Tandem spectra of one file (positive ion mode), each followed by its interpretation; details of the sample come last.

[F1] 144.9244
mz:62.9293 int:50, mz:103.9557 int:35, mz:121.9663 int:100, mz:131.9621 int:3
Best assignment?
Likely inorganic or metal-containing ion. Estimated probability 0.80. Retention 311 s.

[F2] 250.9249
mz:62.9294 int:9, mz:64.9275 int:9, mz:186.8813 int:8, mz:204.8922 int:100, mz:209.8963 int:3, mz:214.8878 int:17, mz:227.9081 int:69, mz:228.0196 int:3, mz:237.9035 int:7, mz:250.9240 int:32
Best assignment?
Likely inorganic or metal-containing ion. Estimated probability 0.80. Retention 331 s.

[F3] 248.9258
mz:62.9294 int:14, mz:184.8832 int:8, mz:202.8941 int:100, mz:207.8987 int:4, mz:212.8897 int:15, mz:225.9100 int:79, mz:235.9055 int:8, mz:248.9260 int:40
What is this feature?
Likely inorganic or metal-containing ion. Estimated probability 0.80. Retention 322 s.

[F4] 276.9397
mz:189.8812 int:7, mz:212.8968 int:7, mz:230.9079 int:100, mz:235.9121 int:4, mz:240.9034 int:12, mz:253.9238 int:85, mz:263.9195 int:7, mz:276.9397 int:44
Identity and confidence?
Likely inorganic or metal-containing ion. Estimated probability 0.80. Retention 316 s.

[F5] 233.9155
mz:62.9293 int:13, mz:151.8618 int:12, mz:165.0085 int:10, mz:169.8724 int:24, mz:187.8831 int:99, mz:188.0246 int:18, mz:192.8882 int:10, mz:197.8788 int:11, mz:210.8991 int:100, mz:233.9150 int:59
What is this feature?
Likely inorganic or metal-containing ion. Estimated probability 0.80. Retention 309 s.

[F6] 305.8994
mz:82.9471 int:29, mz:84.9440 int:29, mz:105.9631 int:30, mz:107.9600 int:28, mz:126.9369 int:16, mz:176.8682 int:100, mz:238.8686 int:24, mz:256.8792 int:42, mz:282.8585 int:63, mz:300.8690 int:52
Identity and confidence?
Likely inorganic or metal-containing ion. Estimated probability 0.80. Retention 343 s.

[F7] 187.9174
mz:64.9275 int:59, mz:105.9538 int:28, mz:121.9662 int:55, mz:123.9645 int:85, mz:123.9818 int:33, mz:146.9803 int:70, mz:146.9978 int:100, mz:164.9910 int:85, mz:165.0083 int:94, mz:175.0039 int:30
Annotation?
Likely inorganic or metal-containing ion. Estimated probability 0.80. Retention 311 s.

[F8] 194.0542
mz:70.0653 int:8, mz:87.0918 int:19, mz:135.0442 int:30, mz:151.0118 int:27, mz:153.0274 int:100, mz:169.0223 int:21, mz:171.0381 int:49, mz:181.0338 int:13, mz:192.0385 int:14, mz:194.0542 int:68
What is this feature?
Low-mass fragments fit 70.0653 C4H8N+. Retention 337 s.

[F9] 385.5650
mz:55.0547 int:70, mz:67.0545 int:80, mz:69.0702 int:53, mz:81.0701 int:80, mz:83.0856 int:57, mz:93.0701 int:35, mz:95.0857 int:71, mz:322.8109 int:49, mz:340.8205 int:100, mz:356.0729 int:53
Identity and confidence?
Low-mass fragments fit 95.0857 C7H11+, 93.0701 C7H9+, 83.0856 C6H11+, 81.0701 C6H9+, 69.0702 C5H9+, 67.0545 C5H7+, 55.0547 C4H7+. Retention 352 s.

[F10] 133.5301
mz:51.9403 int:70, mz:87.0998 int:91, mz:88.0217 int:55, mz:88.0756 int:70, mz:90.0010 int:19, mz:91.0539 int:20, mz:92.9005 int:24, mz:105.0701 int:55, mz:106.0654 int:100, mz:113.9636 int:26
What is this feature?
Not annotated. Retention 351 s.

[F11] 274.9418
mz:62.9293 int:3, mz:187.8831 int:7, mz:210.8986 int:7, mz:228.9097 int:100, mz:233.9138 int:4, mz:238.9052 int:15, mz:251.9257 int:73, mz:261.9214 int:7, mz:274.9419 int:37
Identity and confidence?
Likely inorganic or metal-containing ion. Estimated probability 0.80. Retention 331 s.

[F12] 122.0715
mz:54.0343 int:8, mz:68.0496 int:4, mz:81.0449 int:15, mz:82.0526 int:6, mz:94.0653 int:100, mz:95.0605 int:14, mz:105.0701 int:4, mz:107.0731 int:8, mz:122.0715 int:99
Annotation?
Composition C6H8N3+; not identified further. Retention 320 s.

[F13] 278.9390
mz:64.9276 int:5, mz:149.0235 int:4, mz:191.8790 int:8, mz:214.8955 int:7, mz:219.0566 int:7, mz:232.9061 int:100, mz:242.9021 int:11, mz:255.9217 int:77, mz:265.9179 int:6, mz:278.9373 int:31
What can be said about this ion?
Likely inorganic or metal-containing ion. Estimated probability 0.80. Retention 325 s.

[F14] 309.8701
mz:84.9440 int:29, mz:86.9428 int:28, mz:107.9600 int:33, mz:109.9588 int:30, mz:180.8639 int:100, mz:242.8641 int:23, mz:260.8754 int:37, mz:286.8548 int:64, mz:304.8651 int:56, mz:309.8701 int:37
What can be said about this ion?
Likely inorganic or metal-containing ion. Estimated probability 0.80. Retention 344 s.

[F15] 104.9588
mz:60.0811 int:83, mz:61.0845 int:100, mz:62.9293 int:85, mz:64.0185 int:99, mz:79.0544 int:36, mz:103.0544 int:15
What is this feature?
No annotation. Retention 326 s.

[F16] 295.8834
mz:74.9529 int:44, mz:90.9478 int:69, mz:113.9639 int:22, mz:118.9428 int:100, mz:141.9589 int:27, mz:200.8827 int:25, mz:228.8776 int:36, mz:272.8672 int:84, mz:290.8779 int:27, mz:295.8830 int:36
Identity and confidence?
Likely inorganic or metal-containing ion. Estimated probability 0.80. Retention 346 s.

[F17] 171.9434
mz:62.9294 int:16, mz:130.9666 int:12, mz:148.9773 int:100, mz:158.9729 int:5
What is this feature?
Likely inorganic or metal-containing ion. Estimated probability 0.80. Retention 327 s.

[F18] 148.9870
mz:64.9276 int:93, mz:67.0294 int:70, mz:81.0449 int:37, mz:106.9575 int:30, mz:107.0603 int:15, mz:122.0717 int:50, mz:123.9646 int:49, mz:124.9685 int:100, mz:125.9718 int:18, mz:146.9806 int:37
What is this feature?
Likely inorganic or metal-containing ion. Estimated probability 0.80. Retention 324 s.

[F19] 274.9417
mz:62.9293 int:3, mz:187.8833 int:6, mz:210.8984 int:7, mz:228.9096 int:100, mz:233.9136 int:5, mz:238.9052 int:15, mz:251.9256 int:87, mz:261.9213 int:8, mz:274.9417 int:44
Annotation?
Likely inorganic or metal-containing ion. Estimated probability 0.80. Retention 309 s.

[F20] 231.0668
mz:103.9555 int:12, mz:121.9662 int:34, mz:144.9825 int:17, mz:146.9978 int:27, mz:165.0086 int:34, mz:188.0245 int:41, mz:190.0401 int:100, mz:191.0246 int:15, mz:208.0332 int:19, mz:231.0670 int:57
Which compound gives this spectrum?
Reads as iron adduct ion (FeC7H17N3O2+). Estimated probability 0.88. Retention 317 s.

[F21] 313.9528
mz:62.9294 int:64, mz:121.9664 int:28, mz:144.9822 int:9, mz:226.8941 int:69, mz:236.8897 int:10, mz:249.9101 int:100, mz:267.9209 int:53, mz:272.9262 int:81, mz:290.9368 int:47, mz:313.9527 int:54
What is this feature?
Likely inorganic or metal-containing ion. Estimated probability 0.80. Retention 317 s.

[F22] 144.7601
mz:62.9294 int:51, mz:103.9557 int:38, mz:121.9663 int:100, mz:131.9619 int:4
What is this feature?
Likely inorganic or metal-containing ion. Estimated probability 0.80. Retention 328 s.

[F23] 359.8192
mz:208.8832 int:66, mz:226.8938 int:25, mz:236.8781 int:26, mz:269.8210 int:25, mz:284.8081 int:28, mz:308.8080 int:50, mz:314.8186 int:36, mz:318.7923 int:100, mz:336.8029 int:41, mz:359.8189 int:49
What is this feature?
Likely inorganic or metal-containing ion. Estimated probability 0.80. Retention 340 s.

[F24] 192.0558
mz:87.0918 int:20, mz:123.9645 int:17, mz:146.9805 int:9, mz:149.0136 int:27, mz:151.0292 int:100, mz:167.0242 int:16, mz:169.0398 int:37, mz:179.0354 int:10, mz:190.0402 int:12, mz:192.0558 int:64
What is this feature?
No annotation. Retention 336 s.

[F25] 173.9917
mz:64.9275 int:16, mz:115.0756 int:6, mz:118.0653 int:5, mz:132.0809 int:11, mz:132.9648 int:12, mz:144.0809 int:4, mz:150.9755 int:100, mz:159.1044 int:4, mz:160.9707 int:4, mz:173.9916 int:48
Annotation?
Likely inorganic or metal-containing ion. Estimated probability 0.80. Retention 321 s.

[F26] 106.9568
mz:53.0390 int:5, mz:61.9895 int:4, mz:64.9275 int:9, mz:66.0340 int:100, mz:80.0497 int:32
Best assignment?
Not annotated. Retention 323 s.

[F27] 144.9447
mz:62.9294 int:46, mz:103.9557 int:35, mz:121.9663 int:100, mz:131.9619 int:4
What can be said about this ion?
Likely inorganic or metal-containing ion. Estimated probability 0.80. Retention 323 s.

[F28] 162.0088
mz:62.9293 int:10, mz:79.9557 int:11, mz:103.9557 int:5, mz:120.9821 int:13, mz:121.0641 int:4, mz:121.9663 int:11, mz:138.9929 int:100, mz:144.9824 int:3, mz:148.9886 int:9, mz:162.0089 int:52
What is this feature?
Likely inorganic or metal-containing ion. Estimated probability 0.80. Retention 325 s.

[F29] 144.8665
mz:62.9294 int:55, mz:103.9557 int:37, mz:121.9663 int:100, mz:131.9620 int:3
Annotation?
Likely inorganic or metal-containing ion. Estimated probability 0.80. Retention 324 s.

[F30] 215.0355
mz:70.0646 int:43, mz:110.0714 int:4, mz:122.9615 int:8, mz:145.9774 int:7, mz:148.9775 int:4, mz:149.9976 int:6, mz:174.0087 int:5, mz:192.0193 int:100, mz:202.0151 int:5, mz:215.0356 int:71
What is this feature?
Reads as iron adduct ion (FeC6H13N3O2+). Estimated probability 0.89. Retention 323 s.

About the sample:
MS platform: Q Exactive
This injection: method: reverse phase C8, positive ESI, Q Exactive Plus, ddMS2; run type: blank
Title: Mice GIMap Large-Intestine Positive
